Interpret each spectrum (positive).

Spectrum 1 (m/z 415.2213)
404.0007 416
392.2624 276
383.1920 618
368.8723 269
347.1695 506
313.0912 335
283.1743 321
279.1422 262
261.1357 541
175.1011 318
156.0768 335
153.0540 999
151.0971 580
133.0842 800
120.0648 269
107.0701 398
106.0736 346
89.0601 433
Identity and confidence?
Losses from the precursor: CH4O to 383.1920. Small ions: 120.0648 C4H10NO3+, 107.0701 C4H11O3+, 89.0601 C4H9O2+. No confident formula. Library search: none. tR 129 s.

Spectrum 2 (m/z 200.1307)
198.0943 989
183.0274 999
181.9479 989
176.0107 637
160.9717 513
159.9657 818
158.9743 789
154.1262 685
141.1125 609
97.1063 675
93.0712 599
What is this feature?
Tentative composition C10H18NO3+. A better scan would help confirm this. Some main peaks are unassigned, so the spectrum may be mixed. tR 129 s.

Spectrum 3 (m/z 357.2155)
357.2103 999 C15H33O9+ precursor
355.2762 83
355.0469 40
313.2129 44
252.1543 41
251.1528 66
240.1471 43
208.1258 42
207.1223 68 C9H19O5+
195.1225 326 C8H19O5+
189.1133 135 C9H17O4+
153.1200 59
151.0980 107 C6H15O4+
145.0866 316 C7H13O3+
133.0864 78 C6H13O3+
107.0750 40
101.0627 60
89.0585 83 C4H9O2+
Best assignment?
Tentative composition C15H33O9+. Estimated probability 0.76. tR 130 s.

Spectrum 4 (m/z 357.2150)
357.2121 999 C15H33O9+ precursor
313.1883 35 C13H29O8+ loss of C2H4O
281.9322 38
269.1617 102 C11H25O7+ loss of C4H8O2
263.9130 28
251.1504 82 C11H23O6+
226.8978 42
209.0839 32
207.1232 80 C9H19O5+
195.1214 68 C8H19O5+
177.1110 42 C8H17O4+
163.0923 32
151.1022 39
145.0844 142 C7H13O3+
134.0881 55
133.0853 284 C6H13O3+
101.0614 200 C5H9O2+
89.0591 46 C4H9O2+
What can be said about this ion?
Tentative composition C15H33O9+. Estimated probability 0.57. tR 131 s.
Structure candidates for C15H32O9 [M+H]+, most likely first: OCCOCCOCC(COCCOCCO)OCCOCCO 19%; 1,3-bis[2-[2-(2-hydroxyethoxy)ethoxy]ethoxy]propan-2-ol, OCCOCCOCCOCC(O)COCCOCCOCCO 11%; OCCOCCOCCOCCOCCOCCOCC(O)CO 8%; COC(O)COCCOCCOCCOCCOCCOCCO 6%; not listed 56%

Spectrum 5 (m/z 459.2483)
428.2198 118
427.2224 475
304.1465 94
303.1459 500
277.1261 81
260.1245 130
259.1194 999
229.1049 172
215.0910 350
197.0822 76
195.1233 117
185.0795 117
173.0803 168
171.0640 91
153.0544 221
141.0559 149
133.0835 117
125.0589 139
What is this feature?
Losses from the precursor: CH4O to 427.2224. No confident formula. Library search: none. tR 135 s.

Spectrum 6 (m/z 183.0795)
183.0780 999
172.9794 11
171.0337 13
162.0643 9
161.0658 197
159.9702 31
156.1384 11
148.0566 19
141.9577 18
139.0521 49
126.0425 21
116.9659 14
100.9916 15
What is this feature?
Reads as inorganic or metal-containing ion. A better scan would help confirm this. Estimated probability 0.75. tR 140 s.

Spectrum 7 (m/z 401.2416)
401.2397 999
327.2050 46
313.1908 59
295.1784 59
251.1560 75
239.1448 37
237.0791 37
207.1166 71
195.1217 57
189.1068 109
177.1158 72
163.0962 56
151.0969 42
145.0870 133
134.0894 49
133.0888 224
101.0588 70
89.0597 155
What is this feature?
Composition C17H37O10+; not identified further. A better scan would help confirm this. tR 140 s.

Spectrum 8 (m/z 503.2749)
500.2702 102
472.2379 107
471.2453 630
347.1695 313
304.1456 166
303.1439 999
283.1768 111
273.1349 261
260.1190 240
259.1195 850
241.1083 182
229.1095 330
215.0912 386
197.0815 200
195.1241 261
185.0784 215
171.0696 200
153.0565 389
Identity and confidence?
Losses from the precursor: CH4O to 471.2453. No confident formula. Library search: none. tR 142 s.

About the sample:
Species: Homo sapiens
Mass spectrometer: maXis
Clinical group: healthy
Material: facial skin swab
Extract: ethanol-water 1:1
Method: C18 reverse phase, ESI positive, maXis
Title: Shiseido skin samples
